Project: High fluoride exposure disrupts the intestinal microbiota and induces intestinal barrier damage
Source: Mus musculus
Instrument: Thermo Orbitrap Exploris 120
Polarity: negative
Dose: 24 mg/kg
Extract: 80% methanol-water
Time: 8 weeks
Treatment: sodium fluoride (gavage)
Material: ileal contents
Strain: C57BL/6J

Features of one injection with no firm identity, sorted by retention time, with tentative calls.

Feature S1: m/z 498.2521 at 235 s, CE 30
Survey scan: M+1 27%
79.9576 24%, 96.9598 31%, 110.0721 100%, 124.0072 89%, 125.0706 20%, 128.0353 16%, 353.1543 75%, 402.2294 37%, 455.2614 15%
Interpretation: Fragments with one fitting formula: 128.0353 C5H6NO3-, 110.0721 C5H8N3-. Formula: undetermined. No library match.

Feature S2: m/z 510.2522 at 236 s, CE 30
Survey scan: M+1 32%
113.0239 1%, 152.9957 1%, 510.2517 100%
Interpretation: Tentative composition C26H40NO7S-. Another ion of the same compound would help confirm this.

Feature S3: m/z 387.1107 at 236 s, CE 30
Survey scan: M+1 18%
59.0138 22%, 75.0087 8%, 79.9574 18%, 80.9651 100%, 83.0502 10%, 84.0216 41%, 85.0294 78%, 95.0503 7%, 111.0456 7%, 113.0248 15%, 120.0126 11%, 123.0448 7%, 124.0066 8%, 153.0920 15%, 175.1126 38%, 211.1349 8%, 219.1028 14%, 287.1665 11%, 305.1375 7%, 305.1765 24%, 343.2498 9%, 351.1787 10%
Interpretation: Fragments with one fitting formula: 153.0920 C9H13O2-, 123.0448 C7H7O2-, 95.0503 C6H7O-, 85.0294 C4H5O2-, 83.0502 C5H7O-, 75.0087 C2H3O3-, 59.0138 C2H3O2-. Formula candidates: C17H23O8S- (score 0.13, explains 65%). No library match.

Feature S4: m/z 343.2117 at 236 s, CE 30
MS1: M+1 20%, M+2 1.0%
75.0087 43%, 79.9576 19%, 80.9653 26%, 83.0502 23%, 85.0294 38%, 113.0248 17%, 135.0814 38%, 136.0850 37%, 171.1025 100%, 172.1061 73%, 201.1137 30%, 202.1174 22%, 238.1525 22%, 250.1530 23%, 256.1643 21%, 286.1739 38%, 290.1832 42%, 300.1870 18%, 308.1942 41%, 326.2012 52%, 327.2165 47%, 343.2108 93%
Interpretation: Tentative composition C18H31O6-.

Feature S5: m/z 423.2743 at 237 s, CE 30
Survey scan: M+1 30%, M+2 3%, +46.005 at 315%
377.2687 1% C23H37O4- (CH2O2 lost), 403.2467 1%, 423.2729 100% C24H39O6- (precursor)
Interpretation: Ion formula C24H39O6-; adduct and structure open. A better scan would help confirm this. Estimated probability 0.98.

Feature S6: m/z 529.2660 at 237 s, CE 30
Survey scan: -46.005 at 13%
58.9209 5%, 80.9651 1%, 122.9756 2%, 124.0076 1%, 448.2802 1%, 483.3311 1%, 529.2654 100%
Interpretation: Tentative composition C26H42NO8S-. What was isolated is the M+1 isotope of that ion.

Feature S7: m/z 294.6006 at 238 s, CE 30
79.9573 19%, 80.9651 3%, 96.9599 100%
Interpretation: Reads as inorganic or metal-containing ion. Estimated probability 0.80.

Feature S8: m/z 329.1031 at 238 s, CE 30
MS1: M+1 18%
59.0138 6% C2H3O2-, 69.0346 4% C4H5O-, 79.9573 2%, 80.9651 91%, 93.0710 2%, 107.0503 2%, 107.0866 4% C8H11-, 109.0653 7% C7H9O-, 147.1181 3%, 185.1327 2%, 203.1069 3%, 203.1437 14%, 219.1387 3%, 225.1495 7%, 229.1228 6% C15H17O2- (C3O4 lost), 241.1230 100% C16H17O2- (C2O4 lost), 242.1259 2%, 247.1334 46%, 267.1023 18% C17H15O3- (CH2O3 lost), 285.0726 2%, 285.1128 45% C17H17O4- (CO2 lost), 329.1079 14%
Interpretation: Ion formula C18H17O6-; adduct and structure open. A better scan would help confirm this. Estimated probability 0.95.

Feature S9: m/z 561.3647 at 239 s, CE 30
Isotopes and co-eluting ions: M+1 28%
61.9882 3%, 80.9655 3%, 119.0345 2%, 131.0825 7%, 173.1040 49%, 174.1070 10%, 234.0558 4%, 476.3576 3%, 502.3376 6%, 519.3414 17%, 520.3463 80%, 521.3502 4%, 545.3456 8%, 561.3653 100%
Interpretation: Ion C30H49N4O6-, likely [M-H]- of C30H50N4O6; structure open.

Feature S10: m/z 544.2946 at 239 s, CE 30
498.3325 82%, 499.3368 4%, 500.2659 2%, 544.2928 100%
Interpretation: Tentative composition C27H46NO8S-. Another ion of the same compound would help confirm this. The spectrum may be mixed.

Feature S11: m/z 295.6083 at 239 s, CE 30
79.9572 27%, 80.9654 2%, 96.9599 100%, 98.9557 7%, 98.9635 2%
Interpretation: Reads as inorganic or metal-containing ion. Estimated probability 0.80.

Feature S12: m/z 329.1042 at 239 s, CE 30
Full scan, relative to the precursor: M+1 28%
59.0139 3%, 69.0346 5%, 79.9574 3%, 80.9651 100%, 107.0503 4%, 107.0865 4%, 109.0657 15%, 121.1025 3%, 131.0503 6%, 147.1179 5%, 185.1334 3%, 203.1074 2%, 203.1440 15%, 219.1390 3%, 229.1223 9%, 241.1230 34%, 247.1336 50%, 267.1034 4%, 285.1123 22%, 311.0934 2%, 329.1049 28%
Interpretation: Fragments with one fitting formula: 147.1179 C11H15-, 109.0657 C7H9O-. Formula: undetermined. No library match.

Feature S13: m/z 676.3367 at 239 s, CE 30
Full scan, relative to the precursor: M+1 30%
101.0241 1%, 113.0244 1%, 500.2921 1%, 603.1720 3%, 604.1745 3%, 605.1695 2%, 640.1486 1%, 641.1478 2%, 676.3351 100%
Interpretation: Fragments with one fitting formula: 113.0244 C5H5O3-, 101.0241 C4H5O3-. Formula: undetermined. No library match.

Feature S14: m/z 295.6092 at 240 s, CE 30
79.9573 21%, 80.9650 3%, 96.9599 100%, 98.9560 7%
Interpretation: Reads as inorganic or metal-containing ion. Estimated probability 0.80. The spectrum may be mixed.

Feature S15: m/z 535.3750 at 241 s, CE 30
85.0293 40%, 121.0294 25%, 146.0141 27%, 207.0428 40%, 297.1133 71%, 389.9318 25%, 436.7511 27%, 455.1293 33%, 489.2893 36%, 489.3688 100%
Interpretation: Losses from the precursor: CH2O2 to 489.3688. Fragments with one fitting formula: 85.0293 C4H5O2-. Formula: undetermined. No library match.
